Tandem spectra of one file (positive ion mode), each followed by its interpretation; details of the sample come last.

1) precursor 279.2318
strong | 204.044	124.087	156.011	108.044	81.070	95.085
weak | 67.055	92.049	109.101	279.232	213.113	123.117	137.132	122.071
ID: Ion formula C18H31O2+; adduct and structure open. A better scan would help confirm this. RT = 2.3 min

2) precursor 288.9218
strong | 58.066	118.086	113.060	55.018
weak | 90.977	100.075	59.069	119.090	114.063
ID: Small ions: 58.066 C3H8N+, 55.018 C3H3O+. RT = 2.8 min

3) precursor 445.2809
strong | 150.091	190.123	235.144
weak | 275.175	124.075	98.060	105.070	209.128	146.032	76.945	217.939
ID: Formula candidates: C24H37N4O4+ (91% of fragment height). Top candidate: [M+H]+ of C24H36N4O4. If C24H37N4O4+: peaks explained: 275.175 C16H23N2O2+, 235.144 C13H19N2O2+, 209.128 C11H17N2O2+, 190.123 C12H16NO+, 150.091 C9H12NO+, 124.075 C7H10NO+, 105.070 C8H9+, 98.060 C5H8NO+. RT = 2.8 min

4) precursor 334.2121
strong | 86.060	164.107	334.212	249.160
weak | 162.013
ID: Ion C18H28N3O3+, likely [M+H]+ of C18H27N3O3; structure open. Estimated probability 0.82. RT = 2.4 min.
Annotated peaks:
  334.212: precursor
  249.160: C14H21N2O2+ (loss of C4H7NO)
  164.107: C10H14NO+
  86.060: C4H8NO+

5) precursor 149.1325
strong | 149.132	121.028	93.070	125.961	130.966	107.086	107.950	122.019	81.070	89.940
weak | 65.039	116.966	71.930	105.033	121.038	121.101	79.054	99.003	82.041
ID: Ion formula C11H17+; adduct and structure open. RT = 2.1 min

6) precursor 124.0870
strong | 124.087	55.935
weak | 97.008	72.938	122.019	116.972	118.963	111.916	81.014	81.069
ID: Ion formula C6H10N3+; adduct and structure open. A better scan would help confirm this. RT = 2.5 min

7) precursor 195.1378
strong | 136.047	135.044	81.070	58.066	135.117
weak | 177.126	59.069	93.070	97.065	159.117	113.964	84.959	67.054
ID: Ion formula C12H19O2+; adduct and structure open. RT = 2.6 min

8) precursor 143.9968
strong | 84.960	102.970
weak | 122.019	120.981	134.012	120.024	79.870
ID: Likely inorganic or metal-containing ion. Estimated probability 0.80. RT = 2.4 min

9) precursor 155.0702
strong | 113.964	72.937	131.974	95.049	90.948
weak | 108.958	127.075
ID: Ion formula C8H11O3+; adduct and structure open. Much of the strong signal is not assigned to this ion. RT = 2.7 min

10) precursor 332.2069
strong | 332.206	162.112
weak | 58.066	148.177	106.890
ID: Tentative composition C16H30NO6+. Estimated probability 0.59. RT = 2.6 min.
Annotated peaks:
  332.206: precursor
  162.112: C7H16NO3+
  58.066: C3H8N+

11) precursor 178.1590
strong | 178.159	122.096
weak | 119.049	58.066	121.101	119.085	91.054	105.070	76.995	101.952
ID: Ion C12H20N+, likely [M+H]+ of C12H19N; structure open. Estimated probability 0.81. RT = 2.8 min.
Annotated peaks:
  178.159: precursor
  122.096: C8H12N+ (loss of C4H8)
  121.101: C9H13+ (loss of C3H7N)
  119.085: C9H11+ (loss of C3H9N)
  105.070: C8H9+ (loss of C4H11N)
  91.054: C7H7+ (loss of C5H13N)
  58.066: C3H8N+

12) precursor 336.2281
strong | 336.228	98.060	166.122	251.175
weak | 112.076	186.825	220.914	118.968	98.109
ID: Tentative composition C18H30N3O3+. Estimated probability 0.64. RT = 2.8 min.
Candidates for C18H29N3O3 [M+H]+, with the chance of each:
  1-[3,5-bis(2-oxopyrrolidin-1-yl)hexyl]pyrrolidin-2-one, CC(CC(CCN1CCCC1=O)N1CCCC1=O)N1CCCC1=O, p=0.16
  something else, p=0.84
Annotated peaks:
  336.228: precursor
  251.175: C14H23N2O2+ (loss of C4H7NO)
  166.122: C10H16NO+
  112.076: C6H10NO+
  98.060: C5H8NO+

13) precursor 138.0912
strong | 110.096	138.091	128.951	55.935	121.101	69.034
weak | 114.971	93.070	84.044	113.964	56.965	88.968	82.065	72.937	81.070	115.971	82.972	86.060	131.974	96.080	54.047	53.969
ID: Ion formula C8H12NO+; adduct and structure open. RT = 2.3 min

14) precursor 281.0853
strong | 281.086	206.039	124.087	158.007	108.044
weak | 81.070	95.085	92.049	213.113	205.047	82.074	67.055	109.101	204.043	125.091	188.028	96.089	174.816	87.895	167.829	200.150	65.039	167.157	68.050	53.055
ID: Small ions: 124.087 C6H10N3+, 109.101 C8H13+, 95.085 C7H11+, 81.070 C6H9+, 67.055 C5H7+. RT = 2.3 min

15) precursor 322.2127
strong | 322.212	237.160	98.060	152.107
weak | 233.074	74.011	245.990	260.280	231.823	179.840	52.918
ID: Ion C17H28N3O3+, likely [M+H]+ of C17H27N3O3; structure open. Estimated probability 0.71. RT = 2.5 min.
Annotated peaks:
  322.212: precursor
  237.160: C13H21N2O2+ (loss of C4H7NO)
  152.107: C9H14NO+
  98.060: C5H8NO+

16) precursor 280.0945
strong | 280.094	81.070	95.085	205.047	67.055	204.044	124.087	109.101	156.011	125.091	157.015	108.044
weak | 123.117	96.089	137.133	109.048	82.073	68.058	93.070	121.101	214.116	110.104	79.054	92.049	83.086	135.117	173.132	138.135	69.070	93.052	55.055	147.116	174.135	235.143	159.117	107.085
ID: [M+Na]+ of C15H15NO3; best candidate, uncertain: tolmetin, Cc1ccc(C(=O)c2ccc(CC(=O)O)n2C)cc1. RT = 2.3 min

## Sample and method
Acquired on: Q Exactive
Run type: blank
Method: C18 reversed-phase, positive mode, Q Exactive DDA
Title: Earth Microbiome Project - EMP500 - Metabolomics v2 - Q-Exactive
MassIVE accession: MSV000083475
